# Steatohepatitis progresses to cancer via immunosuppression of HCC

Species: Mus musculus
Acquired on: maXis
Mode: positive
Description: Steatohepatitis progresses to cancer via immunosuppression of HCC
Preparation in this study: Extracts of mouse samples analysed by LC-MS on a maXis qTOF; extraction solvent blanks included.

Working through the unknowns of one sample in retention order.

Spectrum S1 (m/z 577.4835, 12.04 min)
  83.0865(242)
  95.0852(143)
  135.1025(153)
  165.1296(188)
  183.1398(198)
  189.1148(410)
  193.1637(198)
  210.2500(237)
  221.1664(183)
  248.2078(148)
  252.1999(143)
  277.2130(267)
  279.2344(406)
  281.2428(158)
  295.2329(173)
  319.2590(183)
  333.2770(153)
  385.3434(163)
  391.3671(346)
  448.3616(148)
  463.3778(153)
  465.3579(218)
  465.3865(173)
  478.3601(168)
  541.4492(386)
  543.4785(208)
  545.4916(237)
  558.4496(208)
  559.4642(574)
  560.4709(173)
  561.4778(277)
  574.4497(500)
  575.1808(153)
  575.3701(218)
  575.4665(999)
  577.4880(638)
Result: Ion formula probably C36H65O5+. This scan alone may not settle the call. Some main peaks are unassigned, so the spectrum may be mixed.

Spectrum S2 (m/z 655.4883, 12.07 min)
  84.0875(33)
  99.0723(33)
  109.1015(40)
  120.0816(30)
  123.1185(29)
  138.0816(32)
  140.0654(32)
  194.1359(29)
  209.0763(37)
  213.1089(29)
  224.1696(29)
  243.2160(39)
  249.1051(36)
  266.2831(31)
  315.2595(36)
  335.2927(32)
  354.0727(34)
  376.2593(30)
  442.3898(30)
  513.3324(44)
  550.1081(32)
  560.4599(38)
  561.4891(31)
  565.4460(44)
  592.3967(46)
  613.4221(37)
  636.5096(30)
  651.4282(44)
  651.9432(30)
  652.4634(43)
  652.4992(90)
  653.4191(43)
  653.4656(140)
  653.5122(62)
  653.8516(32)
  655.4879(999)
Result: Ion formula probably C34H68N2NaO8+. Another ion of the same compound would help confirm this.

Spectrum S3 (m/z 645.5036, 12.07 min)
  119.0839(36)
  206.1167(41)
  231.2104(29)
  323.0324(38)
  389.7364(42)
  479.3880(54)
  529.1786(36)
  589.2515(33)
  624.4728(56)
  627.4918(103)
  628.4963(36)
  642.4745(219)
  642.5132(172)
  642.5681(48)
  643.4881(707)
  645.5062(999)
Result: Ion formula probably C40H69O6+. This scan alone may not settle the call.

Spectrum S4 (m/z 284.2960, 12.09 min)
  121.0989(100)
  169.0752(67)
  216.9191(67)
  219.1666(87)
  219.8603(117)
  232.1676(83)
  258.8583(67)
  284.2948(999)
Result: Ion formula probably C18H38NO+. This scan alone may not settle the call.

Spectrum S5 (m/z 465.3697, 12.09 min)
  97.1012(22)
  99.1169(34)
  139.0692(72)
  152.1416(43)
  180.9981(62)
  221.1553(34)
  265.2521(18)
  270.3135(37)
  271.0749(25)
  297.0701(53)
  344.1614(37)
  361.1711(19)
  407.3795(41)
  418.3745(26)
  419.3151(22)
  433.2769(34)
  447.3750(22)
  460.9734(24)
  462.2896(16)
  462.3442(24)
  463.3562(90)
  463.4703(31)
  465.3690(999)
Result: Fragments with one fitting formula: 99.1169 C7H15+, 97.1012 C7H13+.

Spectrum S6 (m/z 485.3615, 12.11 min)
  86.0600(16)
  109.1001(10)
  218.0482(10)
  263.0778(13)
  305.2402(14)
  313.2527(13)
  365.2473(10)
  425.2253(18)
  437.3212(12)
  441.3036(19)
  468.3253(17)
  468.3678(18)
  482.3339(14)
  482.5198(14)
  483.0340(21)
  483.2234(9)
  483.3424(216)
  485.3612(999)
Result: Ion formula probably C29H50NaO4+. This scan alone may not settle the call.

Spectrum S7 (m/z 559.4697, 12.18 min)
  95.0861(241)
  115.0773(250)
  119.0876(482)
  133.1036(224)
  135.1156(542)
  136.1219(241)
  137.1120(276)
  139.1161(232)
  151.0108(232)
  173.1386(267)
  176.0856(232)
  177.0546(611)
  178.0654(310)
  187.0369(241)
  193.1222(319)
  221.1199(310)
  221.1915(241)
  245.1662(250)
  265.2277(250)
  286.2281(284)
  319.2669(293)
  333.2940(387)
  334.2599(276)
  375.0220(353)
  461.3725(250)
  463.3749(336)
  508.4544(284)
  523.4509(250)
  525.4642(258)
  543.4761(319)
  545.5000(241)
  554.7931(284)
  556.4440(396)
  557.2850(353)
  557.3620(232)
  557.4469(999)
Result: Neutral losses: 2 H2O to 523.4509. Fragments with one fitting formula: 95.0861 C7H11+.

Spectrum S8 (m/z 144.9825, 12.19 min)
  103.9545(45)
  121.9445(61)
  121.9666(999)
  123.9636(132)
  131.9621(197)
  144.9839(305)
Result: Ion formula probably C2H7ClO3P+. This scan alone may not settle the call. Some main peaks are unassigned, so the spectrum may be mixed.
